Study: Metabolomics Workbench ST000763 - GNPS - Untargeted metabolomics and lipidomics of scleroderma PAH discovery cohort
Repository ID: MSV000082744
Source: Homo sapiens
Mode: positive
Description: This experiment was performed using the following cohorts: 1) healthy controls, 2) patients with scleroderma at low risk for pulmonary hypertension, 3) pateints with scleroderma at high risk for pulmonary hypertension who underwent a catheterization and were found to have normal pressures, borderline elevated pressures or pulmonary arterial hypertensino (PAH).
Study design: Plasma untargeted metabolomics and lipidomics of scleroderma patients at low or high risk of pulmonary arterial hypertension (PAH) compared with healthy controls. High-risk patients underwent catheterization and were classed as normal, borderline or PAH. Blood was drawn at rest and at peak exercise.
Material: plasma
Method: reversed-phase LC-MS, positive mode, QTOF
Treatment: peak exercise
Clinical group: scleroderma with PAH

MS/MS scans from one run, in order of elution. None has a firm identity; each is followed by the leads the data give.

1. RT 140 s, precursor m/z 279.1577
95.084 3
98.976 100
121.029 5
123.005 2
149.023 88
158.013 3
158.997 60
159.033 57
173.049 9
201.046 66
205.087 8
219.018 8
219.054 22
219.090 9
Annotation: Reads as calcium adduct ion (CaC10H27N2O4+). (p = 0.73)

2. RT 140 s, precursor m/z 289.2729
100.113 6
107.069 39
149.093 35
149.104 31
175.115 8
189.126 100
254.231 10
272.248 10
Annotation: Best ion formula, uncertain: C17H37O3+. This scan alone may not settle the call.

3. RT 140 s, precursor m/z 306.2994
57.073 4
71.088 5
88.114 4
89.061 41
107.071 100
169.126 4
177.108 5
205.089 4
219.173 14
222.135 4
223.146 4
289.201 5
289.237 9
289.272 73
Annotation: Best ion formula, uncertain: C17H40NO3+. This ion alone may not settle the call.

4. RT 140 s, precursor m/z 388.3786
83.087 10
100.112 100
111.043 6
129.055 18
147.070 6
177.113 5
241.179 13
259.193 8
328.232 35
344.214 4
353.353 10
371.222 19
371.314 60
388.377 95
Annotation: By mass alone: 129.055 C6H9O3+, 100.112 C6H14N+.

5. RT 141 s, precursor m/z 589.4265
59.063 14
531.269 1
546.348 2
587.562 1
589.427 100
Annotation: Ion formula C30H62NaO9+; adduct and structure open. This ion alone may not settle the call.

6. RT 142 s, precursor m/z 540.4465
89.061 6
133.086 14
177.111 7
221.138 2
239.148 2
283.174 2 C12H27O7+
327.201 53 C14H31O8+
505.419 1
523.420 10 C28H59O8+ (loss of NH3)
540.446 100 C28H62NO8+ (precursor)
Annotation: C28H62NO8+; most likely C28H58O8 as [M+NH4]+. No structure assigned. (p = 0.87).
Ranked candidates for C28H58O8 [M+NH4]+: CCCCCCCCCCCCCCOCCOCCOCCOCCOCCOCCOCCO, p=26%; CCCCCCCCCCCCC(C)OCCOCCOCCOCCOCCOCCOCCO (in silico), p=6%; not listed, p=68%

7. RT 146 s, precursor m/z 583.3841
163.112 2
203.143 3
219.175 100 C15H23O+
524.371 2
525.373 17
583.385 50 C33H51N4O5+ (precursor)
Annotation: Best ion formula, uncertain: C33H51N4O5+. (p = 0.57).
Ranked candidates for C33H47N3O5 [M+NH4]+: CC(C)(C)c1cc(Cn2c(=O)[nH]c(=O)n(Cc3cc(C(C)(C)C)c(O)c(C(C)(C)C)c3)c2=O)cc(C(C)(C)C)c1O, p=46%; not listed, p=54%

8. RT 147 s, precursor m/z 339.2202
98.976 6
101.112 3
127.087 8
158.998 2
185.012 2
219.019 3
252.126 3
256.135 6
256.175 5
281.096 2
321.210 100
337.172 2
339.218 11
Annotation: Losses from the precursor: H2O to 321.210. By mass alone: 127.087 C6H11N2O+. Ranked ion formulas (unconfirmed): C17H31N4OS+ (44% of fragment height).
